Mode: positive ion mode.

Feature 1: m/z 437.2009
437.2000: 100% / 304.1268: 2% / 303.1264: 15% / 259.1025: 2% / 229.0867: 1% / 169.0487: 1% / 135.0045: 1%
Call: Formula candidates: C17H34NaO11+ 0.10. Eluted at 5.9 min.

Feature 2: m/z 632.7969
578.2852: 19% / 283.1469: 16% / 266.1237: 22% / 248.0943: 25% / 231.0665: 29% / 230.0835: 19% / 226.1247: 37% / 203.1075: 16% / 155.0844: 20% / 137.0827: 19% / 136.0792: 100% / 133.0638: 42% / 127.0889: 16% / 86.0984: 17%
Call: Small ions: 127.0889 C6H11N2O+, 86.0984 C5H12N+. Eluted at 3.1 min.

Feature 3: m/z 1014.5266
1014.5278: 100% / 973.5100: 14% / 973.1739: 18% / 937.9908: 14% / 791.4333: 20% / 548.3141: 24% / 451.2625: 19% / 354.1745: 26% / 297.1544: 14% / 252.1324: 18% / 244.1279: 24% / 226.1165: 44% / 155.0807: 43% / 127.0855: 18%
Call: Unassigned. Eluted at 3.1 min.

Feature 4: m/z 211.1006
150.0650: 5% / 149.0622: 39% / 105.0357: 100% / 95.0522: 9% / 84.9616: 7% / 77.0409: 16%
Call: Formula candidates: C8H19O4S+ 0.21. Eluted at 3.9 min.

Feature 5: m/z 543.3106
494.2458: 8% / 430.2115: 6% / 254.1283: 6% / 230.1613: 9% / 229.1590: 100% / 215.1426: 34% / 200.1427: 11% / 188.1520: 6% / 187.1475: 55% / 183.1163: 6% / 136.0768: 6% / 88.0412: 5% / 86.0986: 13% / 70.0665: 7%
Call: Small ions: 88.0412 C3H6NO2+, 70.0665 C4H8N+. Eluted at 3.8 min.

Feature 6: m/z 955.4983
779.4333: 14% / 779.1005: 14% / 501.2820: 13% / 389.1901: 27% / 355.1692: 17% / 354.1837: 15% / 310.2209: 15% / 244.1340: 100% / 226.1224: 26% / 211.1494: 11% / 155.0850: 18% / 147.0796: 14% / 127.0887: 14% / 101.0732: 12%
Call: Small ions: 127.0887 C6H11N2O+. Eluted at 3.6 min.

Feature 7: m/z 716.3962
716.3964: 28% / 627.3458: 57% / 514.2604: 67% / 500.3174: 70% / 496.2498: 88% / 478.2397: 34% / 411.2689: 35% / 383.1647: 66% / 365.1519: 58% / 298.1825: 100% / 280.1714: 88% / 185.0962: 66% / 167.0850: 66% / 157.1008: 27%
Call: No confident match or formula. Eluted at 3.4 min.

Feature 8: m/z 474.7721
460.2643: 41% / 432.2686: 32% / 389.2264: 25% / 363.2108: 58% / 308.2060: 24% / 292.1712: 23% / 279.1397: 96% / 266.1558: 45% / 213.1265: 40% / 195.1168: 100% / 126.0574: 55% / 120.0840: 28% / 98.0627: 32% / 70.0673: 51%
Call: Unassigned. Eluted at 3.4 min.

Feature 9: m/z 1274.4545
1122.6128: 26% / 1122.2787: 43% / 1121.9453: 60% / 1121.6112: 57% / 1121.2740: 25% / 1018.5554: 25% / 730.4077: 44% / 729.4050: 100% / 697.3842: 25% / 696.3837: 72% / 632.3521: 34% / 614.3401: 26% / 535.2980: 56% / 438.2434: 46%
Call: Not annotated. Eluted at 4.7 min.

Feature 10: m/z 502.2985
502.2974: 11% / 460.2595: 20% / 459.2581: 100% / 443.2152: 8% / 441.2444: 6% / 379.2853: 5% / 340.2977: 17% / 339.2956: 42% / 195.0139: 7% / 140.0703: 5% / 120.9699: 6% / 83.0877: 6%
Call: The ion is C23H46NNaO7P+. Much of the strong signal is not assigned to this ion. Eluted at 6.7 min.

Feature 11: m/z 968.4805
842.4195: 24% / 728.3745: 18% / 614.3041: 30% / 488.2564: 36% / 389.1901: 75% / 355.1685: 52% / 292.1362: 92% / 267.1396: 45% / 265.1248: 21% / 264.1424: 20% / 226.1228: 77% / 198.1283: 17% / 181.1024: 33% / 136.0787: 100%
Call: Not annotated. Eluted at 4.1 min.

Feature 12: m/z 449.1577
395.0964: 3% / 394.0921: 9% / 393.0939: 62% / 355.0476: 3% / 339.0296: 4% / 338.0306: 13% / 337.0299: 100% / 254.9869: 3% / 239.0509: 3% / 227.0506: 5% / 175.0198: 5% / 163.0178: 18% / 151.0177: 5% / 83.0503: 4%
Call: Formula candidates: C21H25N2O9+ 0.16. Neutral losses: C4H8 to 393.0939. Eluted at 5.3 min.

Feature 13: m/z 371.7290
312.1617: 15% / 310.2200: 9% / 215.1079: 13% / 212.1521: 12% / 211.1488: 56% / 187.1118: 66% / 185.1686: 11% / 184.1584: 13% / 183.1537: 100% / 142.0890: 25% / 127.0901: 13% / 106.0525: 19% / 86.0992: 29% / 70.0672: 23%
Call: Small ions: 70.0672 C4H8N+. Eluted at 3.8 min.

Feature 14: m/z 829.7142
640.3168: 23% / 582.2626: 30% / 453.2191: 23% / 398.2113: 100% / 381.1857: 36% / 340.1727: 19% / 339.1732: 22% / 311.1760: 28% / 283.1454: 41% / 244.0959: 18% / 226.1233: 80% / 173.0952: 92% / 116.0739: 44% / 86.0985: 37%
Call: Small ions: 86.0985 C5H12N+. Eluted at 3.7 min.

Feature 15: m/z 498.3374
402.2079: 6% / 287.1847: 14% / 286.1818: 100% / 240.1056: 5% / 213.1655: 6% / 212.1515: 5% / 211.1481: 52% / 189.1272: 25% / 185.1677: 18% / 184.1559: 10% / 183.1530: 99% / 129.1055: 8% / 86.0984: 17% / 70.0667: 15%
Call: Small ions: 86.0984 C5H12N+, 70.0667 C4H8N+. Eluted at 3.4 min.

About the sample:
Organism: Homo sapiens
Instrument: maXis
This injection: material: saliva; time: time point 8; extract: methanol; treatment: before tooth brushing
Study: SEED - Saliva Metabolomics
Keywords: SEED, Saliva
